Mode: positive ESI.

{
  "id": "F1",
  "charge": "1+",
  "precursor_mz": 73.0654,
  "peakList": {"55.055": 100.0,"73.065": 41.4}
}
Ion formula probably C4H9O+. Confidence 0.83. Eluted at 0.0 min.
Structure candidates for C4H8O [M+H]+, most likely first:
  2-methylpropanal, CC(C)C=O (18%)
  Butanone, CCC(C)=O (14%)
  Butanal, CCCC=O (6%)
  none of these (62%)
Peaks:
  73.065: C4H9O+ precursor
  55.055: C4H7+ (loss of H2O)

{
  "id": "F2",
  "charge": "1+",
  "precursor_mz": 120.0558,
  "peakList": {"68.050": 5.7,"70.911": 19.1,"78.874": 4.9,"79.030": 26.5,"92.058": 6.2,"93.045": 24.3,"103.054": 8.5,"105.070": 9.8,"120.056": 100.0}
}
Composition C6H6N3+; not identified further. This scan alone may not settle the call. Eluted at 0.0 min.

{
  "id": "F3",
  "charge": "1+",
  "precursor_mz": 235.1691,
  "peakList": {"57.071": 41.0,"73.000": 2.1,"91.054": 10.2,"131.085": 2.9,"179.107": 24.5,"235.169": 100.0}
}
[M+H]+ of C15H22O2; a weak lead is 3,5-Ditert-butyl-4-hydroxybenzaldehyde, CC(C)(C)c1cc(C=O)cc(C(C)(C)C)c1O or something close to it. Confidence 0.52. Eluted at 0.0 min.
Structure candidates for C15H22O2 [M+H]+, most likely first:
  3,5-Ditert-butyl-4-hydroxybenzaldehyde, CC(C)(C)c1cc(C=O)cc(C(C)(C)C)c1O (47%)
  3,5-Di-tert-butylsalicylaldehyde, CC(C)(C)c1cc(C=O)c(O)c(C(C)(C)C)c1 (4%)
  none of these (49%)
Peaks:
  235.169: C15H23O2+ precursor
  179.107: C11H15O2+ (loss of C4H8)
  131.085: C10H11+ (loss of C5H12O2)
  91.054: C7H7+ (loss of C8H16O2)
  57.071: C4H9+ (loss of C11H14O2)

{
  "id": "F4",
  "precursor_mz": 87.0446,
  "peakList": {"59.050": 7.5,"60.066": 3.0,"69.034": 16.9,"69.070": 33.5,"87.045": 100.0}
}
Composition C4H7O2+; not identified further. This scan alone may not settle the call. Eluted at 0.0 min.

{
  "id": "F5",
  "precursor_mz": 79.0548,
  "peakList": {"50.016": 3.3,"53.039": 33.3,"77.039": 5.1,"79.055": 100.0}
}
Composition C6H7+; not identified further. Confidence 1.00. Eluted at 0.1 min.
Peaks:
  79.055: C6H7+ precursor
  53.039: C4H5+ (loss of C2H2)

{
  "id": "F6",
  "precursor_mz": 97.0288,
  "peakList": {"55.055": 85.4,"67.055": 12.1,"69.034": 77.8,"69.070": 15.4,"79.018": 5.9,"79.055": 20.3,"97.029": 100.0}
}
Ion C5H5O2+, likely [M+H]+ of C5H4O2; structure open. Eluted at 0.1 min.

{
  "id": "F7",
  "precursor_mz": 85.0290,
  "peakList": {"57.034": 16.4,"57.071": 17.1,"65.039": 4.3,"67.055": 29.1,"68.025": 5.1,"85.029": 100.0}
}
Ion C4H5O2+, likely [M+H]+ of C4H4O2; structure open. Eluted at 0.1 min.

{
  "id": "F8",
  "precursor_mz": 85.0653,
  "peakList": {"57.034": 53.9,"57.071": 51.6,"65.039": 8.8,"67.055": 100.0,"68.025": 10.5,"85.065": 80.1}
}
Ion C5H9O+, likely [M+H]+ of C5H8O; structure open. Confidence 0.79. Eluted at 0.1 min.
Structure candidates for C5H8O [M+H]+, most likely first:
  2-Pentenal, CCC=CC=O (32%)
  2-methylbicyclo[1.1.0]butan-1-ol, CC1C2CC12O (8%)
  Ethyl vinyl ketone, C=CC(=O)CC (7%)
  pent-3-en-2-one, CC=CC(C)=O (6%)
  3-Methyl-2-butenal, CC(C)=CC=O (6%)
  none of these (41%)
Peaks:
  85.065: C5H9O+ precursor
  67.055: C5H7+ (loss of H2O)
  57.071: C4H9+ (loss of CO)
  57.034: C3H5O+ (loss of C2H4)

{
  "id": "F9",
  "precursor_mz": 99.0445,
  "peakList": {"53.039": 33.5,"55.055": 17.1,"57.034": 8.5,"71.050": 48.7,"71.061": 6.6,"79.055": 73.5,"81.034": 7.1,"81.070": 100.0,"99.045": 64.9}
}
Ion C5H7O2+, likely [M+H]+ of C5H6O2; structure open. Eluted at 0.1 min.

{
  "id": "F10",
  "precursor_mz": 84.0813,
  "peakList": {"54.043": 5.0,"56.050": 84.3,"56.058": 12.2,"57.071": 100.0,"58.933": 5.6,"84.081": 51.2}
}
Ion C5H10N+, likely [M+H]+ of C5H9N; structure open. Confidence 0.85. Eluted at 0.1 min.
Structure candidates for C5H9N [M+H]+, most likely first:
  Pentanenitrile, CCCCC#N (32%)
  2-Methylbutyronitrile, CCC(C)C#N (21%)
  Isovaleronitrile, CC(C)CC#N (6%)
  3-methyl-1-azabicyclo[2.1.0]pentane, CC1CN2CC12 (6%)
  3-ethyl-2-methyl-2H-azirine, CCC1=NC1C (4%)
  none of these (31%)
Peaks:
  84.081: C5H10N+ precursor
  57.071: C4H9+ (loss of HCN)
  56.050: C3H6N+ (loss of C2H4)

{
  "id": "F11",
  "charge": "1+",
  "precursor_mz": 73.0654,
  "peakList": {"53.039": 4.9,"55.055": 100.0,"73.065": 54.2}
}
Ion formula probably C4H9O+. Confidence 0.83. Eluted at 0.2 min.
Structure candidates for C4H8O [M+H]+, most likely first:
  2-methylpropanal, CC(C)C=O (18%)
  Butanone, CCC(C)=O (14%)
  Butanal, CCCC=O (6%)
  none of these (62%)
Peaks:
  73.065: C4H9O+ precursor
  55.055: C4H7+ (loss of H2O)

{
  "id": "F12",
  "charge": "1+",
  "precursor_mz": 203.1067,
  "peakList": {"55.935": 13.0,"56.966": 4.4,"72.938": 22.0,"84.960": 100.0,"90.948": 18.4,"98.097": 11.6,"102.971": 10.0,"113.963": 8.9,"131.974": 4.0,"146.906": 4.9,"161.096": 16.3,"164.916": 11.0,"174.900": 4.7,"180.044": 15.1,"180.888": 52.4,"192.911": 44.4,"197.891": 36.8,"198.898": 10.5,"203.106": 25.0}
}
Ion formula probably C13H15O2+. This scan alone may not settle the call. Some main peaks are unassigned, so the spectrum may be mixed. Eluted at 0.2 min.

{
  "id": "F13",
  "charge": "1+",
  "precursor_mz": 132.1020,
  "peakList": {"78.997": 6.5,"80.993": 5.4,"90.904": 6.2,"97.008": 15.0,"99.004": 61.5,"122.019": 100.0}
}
Composition C6H14NO2+; not identified further. Some main peaks are unassigned, so the spectrum may be mixed. Eluted at 0.2 min.

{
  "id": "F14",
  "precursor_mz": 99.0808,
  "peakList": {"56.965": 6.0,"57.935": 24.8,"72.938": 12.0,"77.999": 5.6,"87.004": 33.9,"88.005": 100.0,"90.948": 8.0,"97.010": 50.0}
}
Composition C6H11O+; not identified further. This scan alone may not settle the call. Some main peaks are unassigned, so the spectrum may be mixed. Eluted at 0.2 min.

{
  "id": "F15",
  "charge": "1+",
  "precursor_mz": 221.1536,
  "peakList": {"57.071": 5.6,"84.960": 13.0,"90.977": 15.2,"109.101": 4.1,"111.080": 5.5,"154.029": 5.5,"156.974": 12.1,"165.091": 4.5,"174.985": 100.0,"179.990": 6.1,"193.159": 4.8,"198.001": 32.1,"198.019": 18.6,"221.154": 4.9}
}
Composition C14H21O2+; not identified further. This scan alone may not settle the call. Some main peaks are unassigned, so the spectrum may be mixed. Eluted at 0.2 min.

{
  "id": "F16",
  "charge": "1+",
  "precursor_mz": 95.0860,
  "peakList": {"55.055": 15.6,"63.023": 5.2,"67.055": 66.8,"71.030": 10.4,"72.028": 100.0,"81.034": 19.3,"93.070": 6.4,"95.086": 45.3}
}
Ion formula probably C7H11+. Eluted at 0.2 min.

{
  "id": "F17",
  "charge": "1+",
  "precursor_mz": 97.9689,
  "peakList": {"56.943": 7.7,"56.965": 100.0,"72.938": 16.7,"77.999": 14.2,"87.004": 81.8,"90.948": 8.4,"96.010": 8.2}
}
Likely inorganic or metal-containing ion. Confidence 0.80. Eluted at 0.2 min.

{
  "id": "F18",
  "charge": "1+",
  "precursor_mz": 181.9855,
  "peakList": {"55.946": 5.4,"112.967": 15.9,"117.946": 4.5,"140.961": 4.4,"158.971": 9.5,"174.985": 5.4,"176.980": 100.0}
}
Likely inorganic or metal-containing ion. Confidence 0.80. Eluted at 0.2 min.

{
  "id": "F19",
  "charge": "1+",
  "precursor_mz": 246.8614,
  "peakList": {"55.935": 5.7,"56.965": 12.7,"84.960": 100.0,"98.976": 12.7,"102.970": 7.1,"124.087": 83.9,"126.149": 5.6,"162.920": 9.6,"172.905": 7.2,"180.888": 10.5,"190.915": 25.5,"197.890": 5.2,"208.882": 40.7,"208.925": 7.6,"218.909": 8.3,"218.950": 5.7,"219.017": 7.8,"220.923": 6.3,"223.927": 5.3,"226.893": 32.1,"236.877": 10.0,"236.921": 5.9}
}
Likely inorganic or metal-containing ion. Confidence 0.65. Eluted at 0.2 min.

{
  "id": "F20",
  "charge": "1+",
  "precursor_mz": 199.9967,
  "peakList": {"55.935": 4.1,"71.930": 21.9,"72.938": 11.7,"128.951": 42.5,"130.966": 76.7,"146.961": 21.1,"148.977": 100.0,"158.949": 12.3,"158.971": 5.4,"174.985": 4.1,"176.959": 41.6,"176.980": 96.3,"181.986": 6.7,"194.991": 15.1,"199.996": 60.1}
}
Likely inorganic or metal-containing ion. Confidence 0.80. Eluted at 0.2 min.

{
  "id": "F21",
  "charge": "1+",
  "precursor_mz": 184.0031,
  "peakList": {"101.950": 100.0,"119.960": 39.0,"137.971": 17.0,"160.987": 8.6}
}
Likely inorganic or metal-containing ion. Confidence 0.80. Eluted at 0.2 min.

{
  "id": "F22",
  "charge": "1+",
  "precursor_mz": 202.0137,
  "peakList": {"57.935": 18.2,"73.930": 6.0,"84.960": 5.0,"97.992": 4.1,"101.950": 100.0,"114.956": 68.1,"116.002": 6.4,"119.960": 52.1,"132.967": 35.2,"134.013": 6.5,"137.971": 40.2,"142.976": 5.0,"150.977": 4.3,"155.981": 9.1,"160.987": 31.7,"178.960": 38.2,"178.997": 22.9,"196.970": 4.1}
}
Likely inorganic or metal-containing ion. Confidence 0.80. Eluted at 0.3 min.

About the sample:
Instrument: Q Exactive Plus
Preparation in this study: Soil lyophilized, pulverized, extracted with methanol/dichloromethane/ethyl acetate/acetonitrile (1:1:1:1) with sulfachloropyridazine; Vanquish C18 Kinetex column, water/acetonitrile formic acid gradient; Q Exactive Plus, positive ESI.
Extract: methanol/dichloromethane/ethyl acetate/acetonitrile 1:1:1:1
Setting: city: Blue Springs
Material: backyard soil
State: MO
Method: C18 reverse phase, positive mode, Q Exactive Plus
Project: Universtiy of Oklahoma USA soils 2019
MassIVE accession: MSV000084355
